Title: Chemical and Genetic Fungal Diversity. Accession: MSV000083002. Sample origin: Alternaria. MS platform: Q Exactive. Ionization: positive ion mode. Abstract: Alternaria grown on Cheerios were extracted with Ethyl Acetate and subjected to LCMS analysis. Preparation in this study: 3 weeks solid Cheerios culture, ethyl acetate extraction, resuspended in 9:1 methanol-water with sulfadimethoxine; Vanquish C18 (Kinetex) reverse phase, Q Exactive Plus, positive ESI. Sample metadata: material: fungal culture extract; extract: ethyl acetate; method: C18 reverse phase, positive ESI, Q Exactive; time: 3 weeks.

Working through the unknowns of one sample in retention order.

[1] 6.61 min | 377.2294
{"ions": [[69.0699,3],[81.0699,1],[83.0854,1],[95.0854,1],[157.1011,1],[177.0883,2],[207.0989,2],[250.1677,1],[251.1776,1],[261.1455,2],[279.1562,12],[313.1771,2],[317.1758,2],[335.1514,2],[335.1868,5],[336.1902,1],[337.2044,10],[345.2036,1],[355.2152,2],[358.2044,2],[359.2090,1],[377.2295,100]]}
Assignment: C20H34NaO5+; most likely C20H34O5 as [M+Na]+. No structure assigned. (p = 0.90).
Annotated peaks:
  69.0699 C5H9+
  81.0699 C6H9+
  83.0854 C6H11+
  95.0854 C7H11+
  157.1011 C12H13+
  177.0883 C9H14NaO2+
  207.0989 C10H16NaO3+ (loss of C10H18O2)
  261.1455 C14H22NaO3+ (loss of C6H12O2)
  279.1562 C14H24NaO4+ (loss of C6H10O)
  345.2036 C19H30NaO4+ (loss of CH4O)
  377.2295 precursor
Possible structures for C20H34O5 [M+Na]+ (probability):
  CCC1OC(=O)C(C)=CC(C)C(O)C(C)CCC(=O)C(C)C(O)C1C (7%)
  CCC1OC(=O)C(C)C(O)C(C)C(O)C(C)CCC(=O)C(C)=CC1C (6%)
  something else (87%)

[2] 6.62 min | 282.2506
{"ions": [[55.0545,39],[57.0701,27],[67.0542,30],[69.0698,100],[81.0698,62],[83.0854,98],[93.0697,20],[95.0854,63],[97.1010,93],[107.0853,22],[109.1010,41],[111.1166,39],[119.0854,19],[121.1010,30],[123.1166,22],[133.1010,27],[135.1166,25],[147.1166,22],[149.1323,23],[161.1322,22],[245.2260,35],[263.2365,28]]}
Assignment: Ion formula probably C18H33O2+. The selected precursor is its M+1 isotope peak. (p = 0.79)

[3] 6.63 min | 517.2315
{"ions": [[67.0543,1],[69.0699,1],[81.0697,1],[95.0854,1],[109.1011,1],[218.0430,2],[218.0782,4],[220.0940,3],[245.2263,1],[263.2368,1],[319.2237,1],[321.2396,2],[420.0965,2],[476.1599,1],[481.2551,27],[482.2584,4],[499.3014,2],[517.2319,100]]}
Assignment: C27H39ClNaO6+; most likely C27H39ClO6 as [M+Na]+. No structure assigned. (p = 0.79).
Annotated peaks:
  81.0697 C6H9+
  95.0854 C7H11+
  321.2396 C18H34NaO3+ (loss of C9H5ClO3)
  481.2551 C27H38NaO6+ (loss of HCl)
  517.2319 precursor

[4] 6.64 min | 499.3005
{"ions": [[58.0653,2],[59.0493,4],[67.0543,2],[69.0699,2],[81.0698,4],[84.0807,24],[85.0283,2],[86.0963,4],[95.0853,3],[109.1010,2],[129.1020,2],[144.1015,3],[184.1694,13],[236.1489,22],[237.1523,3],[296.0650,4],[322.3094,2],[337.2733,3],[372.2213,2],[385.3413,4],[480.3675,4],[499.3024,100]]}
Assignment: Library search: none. Formula candidates: C25H43N2O8+ (78% of fragment height). Low-mass fragments fit 144.1015 C7H14NO2+, 129.1020 C6H13N2O+, 109.1010 C8H13+, 95.0853 C7H11+, 86.0963 C5H12N+, 85.0283 C4H5O2+, 84.0807 C5H10N+, 81.0698 C6H9+, 69.0699 C5H9+, 67.0543 C5H7+, 59.0493 C3H7O+, 58.0653 C3H8N+. Commonly read as 86.0963 (leucine or isoleucine immonium), 84.0807 (lysine or pipecolate immonium), though other structures fit.

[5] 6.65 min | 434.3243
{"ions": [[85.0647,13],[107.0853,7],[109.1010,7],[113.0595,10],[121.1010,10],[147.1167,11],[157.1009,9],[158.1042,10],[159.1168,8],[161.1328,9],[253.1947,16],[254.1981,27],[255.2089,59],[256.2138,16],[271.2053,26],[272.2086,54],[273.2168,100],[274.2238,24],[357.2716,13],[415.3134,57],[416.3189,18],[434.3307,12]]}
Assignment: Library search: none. Formula: undetermined. Low-mass fragments fit 161.1328 C12H17+, 159.1168 C12H15+, 157.1009 C12H13+, 147.1167 C11H15+, 113.0595 C6H9O2+, 109.1010 C8H13+, 107.0853 C8H11+, 85.0647 C5H9O+.

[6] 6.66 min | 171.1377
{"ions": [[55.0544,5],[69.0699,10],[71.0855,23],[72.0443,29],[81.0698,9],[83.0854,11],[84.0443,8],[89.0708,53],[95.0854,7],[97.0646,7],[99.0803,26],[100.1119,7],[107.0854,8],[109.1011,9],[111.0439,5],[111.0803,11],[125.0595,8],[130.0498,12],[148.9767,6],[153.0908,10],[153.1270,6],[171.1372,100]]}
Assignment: C10H19O2+; most likely C10H18O2 as [M+H]+. No structure assigned.

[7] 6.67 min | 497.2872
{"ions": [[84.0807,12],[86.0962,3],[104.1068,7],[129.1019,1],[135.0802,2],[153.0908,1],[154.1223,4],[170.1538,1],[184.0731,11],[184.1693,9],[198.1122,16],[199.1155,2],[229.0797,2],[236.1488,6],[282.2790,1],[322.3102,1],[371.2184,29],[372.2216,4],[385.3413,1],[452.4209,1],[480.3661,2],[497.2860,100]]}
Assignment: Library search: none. Formula: undetermined. Low-mass fragments fit 170.1538 C10H20NO+, 154.1223 C9H16NO+, 135.0802 C9H11O+, 104.1068 C5H14NO+, 86.0962 C5H12N+, 84.0807 C5H10N+. Commonly read as 104.1068 (choline), 84.0807 (lysine or pipecolate immonium), though other structures fit.

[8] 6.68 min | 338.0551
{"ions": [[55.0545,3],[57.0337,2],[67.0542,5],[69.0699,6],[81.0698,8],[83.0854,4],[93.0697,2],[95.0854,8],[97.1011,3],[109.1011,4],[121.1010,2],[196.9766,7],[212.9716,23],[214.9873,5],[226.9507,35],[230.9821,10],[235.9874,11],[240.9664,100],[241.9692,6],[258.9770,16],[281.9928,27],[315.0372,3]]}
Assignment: Likely inorganic or metal-containing ion. (p = 0.80)
